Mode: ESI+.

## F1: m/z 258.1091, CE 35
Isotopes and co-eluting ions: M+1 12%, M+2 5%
70.066=16.8 C4H8N+;
84.045=52.3 C4H6NO+;
86.097=6.3 C5H12N+;
89.108=4.4;
90.055=6.2 C3H8NO2+;
104.107=56.6 C5H14NO+;
110.072=7.9;
112.051=10.9;
125.000=8.5 C2H6O4P+;
129.066=5.0;
130.050=100.0 C5H8NO3+;
147.076=4.8;
169.061=11.0;
170.081=3.8;
184.073=6.2 C5H15NO4P+;
215.139=5.2;
241.082=5.0;
258.110=10.6 precursor
Result: Tentative composition C8H21NO6P+. Estimated probability 0.75. Eluted at 265 s.

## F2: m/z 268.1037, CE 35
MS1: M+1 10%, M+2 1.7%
110.072=2.8;
133.050=1.1;
136.062=100.0 C5H6N5+ protonated adenine;
137.065=2.9;
156.077=2.0;
176.082=1.6;
221.103=2.0;
249.098=2.0;
268.104=9.4 precursor
Result: Likely Adenosine, Nc1ncnc2c1ncn2C1OC(CO)C(O)C1O (C10H13N5O4, [M+H]+). Class: Purine nucleosides. Estimated probability 0.70. Eluted at 276 s.
Chance of each structure for C10H13N5O4 [M+H]+: 70% Adenosine, Nc1ncnc2c1ncn2C1OC(CO)C(O)C1O | 30% something else

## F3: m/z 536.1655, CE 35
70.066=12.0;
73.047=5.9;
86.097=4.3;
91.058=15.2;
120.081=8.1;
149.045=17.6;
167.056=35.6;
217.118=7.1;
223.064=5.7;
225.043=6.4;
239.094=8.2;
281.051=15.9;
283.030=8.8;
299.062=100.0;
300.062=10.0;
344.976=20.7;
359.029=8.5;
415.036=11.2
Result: Low-mass fragments fit 149.045 C5H9O5+, 120.081 C8H10N+, 70.066 C4H8N+. Eluted at 263 s.

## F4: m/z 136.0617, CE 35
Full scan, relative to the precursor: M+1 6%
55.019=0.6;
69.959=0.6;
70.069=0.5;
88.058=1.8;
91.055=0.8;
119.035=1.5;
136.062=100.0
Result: Tentative composition C5H6N5+. Eluted at 265 s.

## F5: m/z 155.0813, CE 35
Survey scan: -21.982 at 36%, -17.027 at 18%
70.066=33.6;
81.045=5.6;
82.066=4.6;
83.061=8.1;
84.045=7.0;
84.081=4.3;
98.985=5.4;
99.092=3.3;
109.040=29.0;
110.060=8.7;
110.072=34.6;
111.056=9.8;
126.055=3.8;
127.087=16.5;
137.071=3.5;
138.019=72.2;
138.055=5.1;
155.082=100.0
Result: The ion is C7H11N2O2+. May be an in-source fragment. Eluted at 263 s.

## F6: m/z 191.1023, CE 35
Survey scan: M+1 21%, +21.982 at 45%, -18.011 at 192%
56.050=10.8 C3H6N+;
74.061=100.0 C3H8NO+;
84.045=9.9 C4H6NO+;
88.022=8.7;
98.061=28.3 C5H8NO+;
102.055=15.1 C4H8NO2+;
116.071=82.4 C5H10NO2+;
117.074=14.6;
120.066=55.1 C4H10NO3+;
130.050=13.5 C5H8NO3+;
130.065=10.9;
134.027=14.9;
144.081=12.5;
146.027=11.2;
146.060=9.5;
148.087=10.2;
173.092=12.8 C7H13N2O3+;
191.103=12.6 precursor
Result: [M+H]+ of C7H14N2O4; a weak lead is alanyl-threonine, CC(N)C(=O)NC(C(=O)O)C(C)O or something close to it. Class: Carboxylic acids and derivatives. Estimated probability 0.52. Eluted at 277 s.
Chance of each structure for C7H14N2O4 [M+H]+: 52% alanyl-threonine, CC(N)C(=O)NC(C(=O)O)C(C)O | 5% H-thr-ala-oh, CC(NC(=O)C(N)C(C)O)C(=O)O | 43% something else

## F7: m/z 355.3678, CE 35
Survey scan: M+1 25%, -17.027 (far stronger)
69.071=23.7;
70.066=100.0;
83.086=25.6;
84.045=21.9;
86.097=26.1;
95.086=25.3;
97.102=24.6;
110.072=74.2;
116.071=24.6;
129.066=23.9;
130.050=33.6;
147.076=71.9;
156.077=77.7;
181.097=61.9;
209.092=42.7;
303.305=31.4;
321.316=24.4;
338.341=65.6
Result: The ion is C22H47N2O+. Another ion of the same compound would help confirm this. Eluted at 266 s.

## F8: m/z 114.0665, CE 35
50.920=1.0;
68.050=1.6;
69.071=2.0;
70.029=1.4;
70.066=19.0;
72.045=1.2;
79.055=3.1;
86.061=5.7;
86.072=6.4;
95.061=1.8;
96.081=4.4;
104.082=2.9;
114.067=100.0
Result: The ion is C4H8N3O+. Eluted at 264 s.

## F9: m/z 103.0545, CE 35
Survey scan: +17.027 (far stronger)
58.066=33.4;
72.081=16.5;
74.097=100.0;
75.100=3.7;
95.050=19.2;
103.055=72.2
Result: No confident match or formula. Eluted at 273 s.

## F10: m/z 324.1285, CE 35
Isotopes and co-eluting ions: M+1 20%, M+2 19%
70.066=11.9;
85.029=33.8 C4H5O2+;
86.097=10.8;
97.029=12.2 C5H5O2+;
99.044=31.8 C5H7O2+;
110.072=11.2;
113.035=36.0;
120.081=21.4;
127.039=100.0 C6H7O3+;
145.050=17.7 C6H9O4+;
159.077=10.8;
166.086=11.1 C9H12NO2+;
178.062=10.1;
195.005=27.4;
221.103=9.2 C9H17O6+;
239.103=10.7;
249.098=9.8 C10H17O7+;
307.033=14.8
Result: Tentative composition C12H22NO9+. Estimated probability 0.78. Eluted at 272 s.

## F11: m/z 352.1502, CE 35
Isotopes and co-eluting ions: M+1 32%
70.066=4.4 C4H8N+;
81.070=6.8 C6H9+;
109.102=3.7;
110.071=6.0 C5H8N3+;
112.051=5.2 C4H6N3O+;
120.081=100.0 C8H10N+;
136.062=19.2;
141.066=4.5 C6H9N2O2+;
159.076=6.2 C6H11N2O3+;
166.086=41.0 C9H12NO2+;
170.045=3.7;
187.071=6.0 C7H11N2O4+;
202.801=14.1;
226.214=3.5;
235.107=7.6 C12H15N2O3+;
267.134=6.4 C13H19N2O4+;
304.860=6.6;
304.879=12.7
Result: Tentative composition C16H22N3O6+. Estimated probability 0.79. Eluted at 274 s.
Chance of each structure for C16H21N3O6 [M+H]+: 17% Glu-Gly-Phe, NC(CCC(=O)O)C(=O)NCC(=O)NC(Cc1ccccc1)C(=O)O | 9% Ala-Asp-Phe, CC(N)C(=O)NC(CC(=O)O)C(=O)NC(Cc1ccccc1)C(=O)O | 6% Asp-Ala-Phe, CC(NC(=O)C(N)CC(=O)O)C(=O)NC(Cc1ccccc1)C(=O)O | 5% Gly-Glu-Phe, NCC(=O)NC(CCC(=O)O)C(=O)NC(Cc1ccccc1)C(=O)O | 3% NC(CCC(=O)NCC(=O)NC(Cc1ccccc1)C(=O)O)C(=O)O (in silico) | 60% something else

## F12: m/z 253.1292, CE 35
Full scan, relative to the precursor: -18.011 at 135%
70.066=11.4 C4H8N+;
85.029=6.7 C4H5O2+;
110.072=100.0 C5H8N3+;
111.075=3.9;
116.071=9.2 C5H10NO2+;
120.081=4.0;
136.062=8.7;
137.046=3.4;
145.050=3.2;
156.077=38.1 C6H10N3O2+;
164.046=3.2;
166.061=3.3;
193.134=3.9;
202.247=8.9;
207.087=10.2 C9H11N4O2+;
207.113=4.1;
235.119=59.0 C11H15N4O2+;
253.131=10.4 precursor
Result: [M+H]+ of C11H16N4O3; a weak lead is Histidylproline, NC(Cc1c[nH]cn1)C(=O)N1CCCC1C(=O)O or something close to it. Class: Carboxylic acids and derivatives. Estimated probability 0.61. Eluted at 273 s.
Chance of each structure for C11H16N4O3 [M+H]+: 46% Histidylproline, NC(Cc1c[nH]cn1)C(=O)N1CCCC1C(=O)O | 3% Pro-His, O=C(O)C(Cc1cnc[nH]1)NC(=O)C1CCCN1 | 51% something else

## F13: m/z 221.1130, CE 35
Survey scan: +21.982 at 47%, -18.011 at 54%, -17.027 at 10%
56.050=10.3 C3H6N+;
58.066=5.6 C3H8N+;
74.061=100.0 C3H8NO+;
84.045=5.9 C4H6NO+;
102.055=10.6 C4H8NO2+;
102.092=6.6 C5H12NO+;
120.066=45.4 C4H10NO3+;
123.117=9.4;
130.050=9.2 C5H8NO3+;
130.065=6.8;
132.044=5.3 C8H6NO+;
157.076=7.7;
158.060=15.3;
159.076=8.1 C6H11N2O3+;
175.087=32.3;
203.082=4.1;
203.103=24.4 C8H15N2O4+;
221.113=7.7 precursor
Result: Likely threonyl-threonine, CC(O)C(N)C(=O)NC(C(=O)O)C(C)O or a close isomer (C8H16N2O5, [M+H]+). Class: Carboxylic acids and derivatives. Estimated probability 0.71. Eluted at 273 s.
Chance of each structure for C8H16N2O5 [M+H]+: 71% threonyl-threonine, CC(O)C(N)C(=O)NC(C(=O)O)C(C)O | 29% something else

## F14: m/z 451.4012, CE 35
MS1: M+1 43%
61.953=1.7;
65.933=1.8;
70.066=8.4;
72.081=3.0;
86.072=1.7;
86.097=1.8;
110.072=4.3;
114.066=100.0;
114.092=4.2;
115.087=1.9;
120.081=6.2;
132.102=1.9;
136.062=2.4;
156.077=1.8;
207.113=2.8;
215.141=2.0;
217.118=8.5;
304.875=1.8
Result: Low-mass fragments fit 120.081 C8H10N+, 114.066 C4H8N3O+, 70.066 C4H8N+. Eluted at 274 s.

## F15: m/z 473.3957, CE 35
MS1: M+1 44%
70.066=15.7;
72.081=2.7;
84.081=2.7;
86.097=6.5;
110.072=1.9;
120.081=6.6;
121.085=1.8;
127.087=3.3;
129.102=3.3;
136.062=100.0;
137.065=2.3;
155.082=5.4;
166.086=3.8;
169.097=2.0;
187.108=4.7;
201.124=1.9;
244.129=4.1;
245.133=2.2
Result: Low-mass fragments fit 155.082 C7H11N2O2+, 136.062 C5H6N5+, 120.081 C8H10N+, 86.097 C5H12N+, 70.066 C4H8N+. Candidate ion formulas, none certain: C27H49N6O+, score 0.11. Eluted at 271 s.

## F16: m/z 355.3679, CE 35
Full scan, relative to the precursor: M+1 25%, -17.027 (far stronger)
57.071=25.6 C4H9+;
69.070=42.9 C5H9+;
70.066=68.7 C4H8N+;
83.086=27.1 C6H11+;
84.081=19.9 C5H10N+;
91.058=27.7;
95.086=42.4 C7H11+;
97.102=33.3 C7H13+;
109.102=20.3 C8H13+;
110.072=59.7;
111.117=21.3 C8H15+;
135.117=26.2 C10H15+;
149.133=22.5 C11H17+;
156.077=71.7;
181.096=23.5;
285.009=33.5;
321.314=30.8;
338.341=100.0 C22H44NO+
Result: Tentatively the lipid FA 22:1 amide (C22H43NO, [M+NH4]+). Another ion of the same compound would help confirm this. Estimated probability 0.57. Eluted at 276 s.

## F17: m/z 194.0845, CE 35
69.034=5.9 C4H5O+;
72.081=43.9 C4H10N+;
84.045=5.5 C4H6NO+;
86.061=4.5 C4H8NO+;
98.061=4.8 C5H8NO+;
109.029=6.7;
122.027=5.5 C3H8NO2S+;
122.072=6.0;
123.011=25.4 C3H7O3S+;
125.071=23.3;
135.044=11.6;
146.071=5.6;
147.081=7.7;
148.043=3.9 C5H10NO2S+;
153.066=8.3;
163.039=6.2;
166.086=4.7;
194.084=100.0 precursor
Result: Tentative composition C7H16NO3S+. This scan alone may not settle the call. Estimated probability 0.70. Eluted at 269 s.
Chance of each structure: 9% C=C[N+](C)(C)CCCS(=O)(=O)O as [M]+ (in silico) | 3% 3-[2-hydroxypropyl(methyl)amino]propane-1-sulfonic acid, CC(O)CN(C)CCCS(=O)(=O)O as [M+H-H2O]+ | 88% something else

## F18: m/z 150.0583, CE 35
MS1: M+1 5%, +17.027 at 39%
56.050=56.2 C3H6N+;
61.011=20.4 C2H5S+;
74.024=3.4;
74.061=5.1 C3H8NO+;
79.055=19.1;
87.027=5.5 C4H7S+;
93.070=9.1;
102.055=25.1 C4H8NO2+;
103.055=61.0;
104.017=3.2;
104.053=100.0 C4H10NS+;
107.050=32.6;
108.053=5.1;
121.029=9.2;
121.065=4.9;
131.049=6.2;
133.032=74.4 C5H9O2S+;
150.058=9.9 precursor
Result: Likely Methionine, CSCCC(N)C(=O)O (C5H11NO2S, [M+H]+). Class: Carboxylic acids and derivatives. Estimated probability 0.83. Eluted at 273 s.
Chance of each structure for C5H11NO2S [M+H]+: 83% Methionine, CSCCC(N)C(=O)O | 17% something else

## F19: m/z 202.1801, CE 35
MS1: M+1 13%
60.045=0.9;
62.061=9.9 C2H8NO+;
70.066=1.4;
84.045=1.1;
84.081=0.7;
85.065=2.5 C5H9O+;
86.097=1.1;
102.092=37.8 C5H12NO+;
103.095=0.7;
116.071=2.9 C5H10NO2+;
123.117=2.1 C9H15+;
146.117=1.7 C7H16NO2+;
157.076=0.5;
174.022=0.6;
184.006=0.5;
202.180=100.0 precursor
Result: Likely 4-Hydroxy-1-(2-hydroxyethyl)-2,2,6,6-tetramethylpiperidine, CC1(C)CC(O)CC(C)(C)N1CCO (C11H23NO2, [M+H]+). Class: Piperidines. Estimated probability 0.78. Eluted at 266 s.
Chance of each structure for C11H23NO2 [M+H]+: 78% 4-Hydroxy-1-(2-hydroxyethyl)-2,2,6,6-tetramethylpiperidine, CC1(C)CC(O)CC(C)(C)N1CCO | 4% 1-(2-hydroxyethyl)-2,2,5,6-tetramethylpiperidin-4-ol, CC1C(O)CC(C)(C)N(CCO)C1C | 4% 1-(2-hydroxyethyl)-2,2,5,5-tetramethylpiperidin-4-ol, CC1(C)CN(CCO)C(C)(C)CC1O | 14% something else

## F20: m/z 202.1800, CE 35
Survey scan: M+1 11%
62.061=9.0 C2H8NO+;
70.066=0.7;
84.081=0.7;
85.065=2.2 C5H9O+;
102.092=36.6 C5H12NO+;
103.095=1.2;
116.071=1.2;
123.117=2.5 C9H15+;
146.118=1.3;
202.180=100.0 precursor
Result: Likely 4-Hydroxy-1-(2-hydroxyethyl)-2,2,6,6-tetramethylpiperidine, CC1(C)CC(O)CC(C)(C)N1CCO (C11H23NO2, [M+H]+). Class: Piperidines. Estimated probability 0.78. Eluted at 277 s.
Chance of each structure for C11H23NO2 [M+H]+: 78% 4-Hydroxy-1-(2-hydroxyethyl)-2,2,6,6-tetramethylpiperidine, CC1(C)CC(O)CC(C)(C)N1CCO | 4% 1-(2-hydroxyethyl)-2,2,5,6-tetramethylpiperidin-4-ol, CC1C(O)CC(C)(C)N(CCO)C1C | 4% 1-(2-hydroxyethyl)-2,2,5,5-tetramethylpiperidin-4-ol, CC1(C)CN(CCO)C(C)(C)CC1O | 14% something else

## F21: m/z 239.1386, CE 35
95.061=10.6 C5H7N2+;
110.072=44.1;
136.076=46.6 C8H10NO+;
136.087=30.1;
148.112=7.8 C10H14N+;
152.071=15.6 C8H10NO2+;
164.082=9.2;
165.139=23.8 C10H17N2+;
176.107=10.8 C11H14NO+;
180.077=21.8;
193.097=12.7 C10H13N2O2+;
193.108=8.9;
193.134=100.0 C11H17N2O+;
194.118=8.1 C11H16NO2+;
194.137=8.3;
212.128=18.4 C11H18NO3+;
221.129=13.5 C12H17N2O2+;
239.139=67.7 precursor
Result: Likely NCCCNC(Cc1ccc(O)cc1)C(=O)O or a close isomer (C12H18N2O3, [M+H]+). Estimated probability 0.83. The spectrum may be mixed. Eluted at 264 s.
Chance of each structure for C12H18N2O3 [M+H]+: 49% NCCCNC(Cc1ccc(O)cc1)C(=O)O | 51% something else

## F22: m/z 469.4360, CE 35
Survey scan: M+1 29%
70.066=12.7 C4H8N+;
86.097=92.2 C5H12N+;
87.100=1.9;
110.072=2.6;
120.081=1.9;
127.087=5.8 C6H11N2O+;
132.102=100.0 C6H14NO2+;
133.105=2.5;
136.062=2.3;
147.076=2.1;
155.082=4.9 C7H11N2O2+;
187.108=6.9 C8H15N2O3+;
204.859=1.9;
209.103=1.9;
226.119=2.5;
244.129=7.1;
244.166=2.0;
304.871=2.4
Result: Tentative composition C28H57N2O3+. Class: Carboxylic acids and derivatives. Estimated probability 0.87. Eluted at 276 s.

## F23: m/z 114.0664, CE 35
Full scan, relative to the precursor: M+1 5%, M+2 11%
64.949=0.7;
68.101=0.6;
69.070=0.6;
70.066=2.3;
70.068=0.6;
86.072=6.6 C3H8N3+;
96.081=0.7;
104.082=1.5;
114.066=100.0 precursor
Result: The ion is C4H8N3O+. This scan alone may not settle the call. Estimated probability 0.96. Eluted at 275 s.
Chance of each structure for C4H9N3O2 [M+H-H2O]+: 30% Creatine, CN(CC(=O)O)C(=N)N | 70% something else

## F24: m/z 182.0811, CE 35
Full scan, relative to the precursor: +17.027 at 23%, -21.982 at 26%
84.045=11.5 C4H6NO+;
86.061=5.5 C4H8NO+;
87.045=7.7 C4H7O2+;
91.055=6.9 C7H7+;
95.061=5.1;
96.045=5.8 C5H6NO+;
97.029=4.6 C5H5O2+;
110.072=22.9;
119.049=35.3 C8H7O+;
123.044=5.1 C7H7O2+;
136.076=100.0 C8H10NO+;
136.087=17.7;
147.044=4.7 C9H7O2+;
155.082=30.1;
164.046=4.6;
164.082=3.9;
165.055=7.2 C9H9O3+;
182.082=33.3 precursor
Result: Ion C9H12NO3+, likely [M+H]+ of C9H11NO3; structure open. Estimated probability 0.87. Eluted at 272 s.
Chance of each structure for C9H11NO3 [M+H]+: 39% o-Tyrosine, NC(Cc1ccccc1O)C(=O)O | 14% Tyrosine, NC(Cc1ccc(O)cc1)C(=O)O | 9% 3-Hydroxyphenylalanine, NC(Cc1cccc(O)c1)C(=O)O | 38% something else

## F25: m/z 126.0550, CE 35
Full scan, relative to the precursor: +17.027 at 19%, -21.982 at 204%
69.992=4.9 C2NO2+;
69.995=3.6;
72.875=3.6;
75.961=4.1;
81.045=10.3;
84.045=22.7 C4H6NO+;
107.059=3.4;
108.045=3.8 C6H6NO+;
109.077=4.7;
126.055=100.0 precursor
Result: Ion C6H8NO2+, likely [M+H]+ of C6H7NO2; structure open. Estimated probability 0.81. Eluted at 268 s.

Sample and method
Organism: Bacteroides fragilis
Acquired on: Thermo Q-Exactive HF
Strain: ATCC 25285
Treatment: 13C-labelled inulin tracer
Method: HILIC-HRMS
Time: 24 h
Material: microbial cells
This injection: sample source: Bacteroides fragilis cells
Project: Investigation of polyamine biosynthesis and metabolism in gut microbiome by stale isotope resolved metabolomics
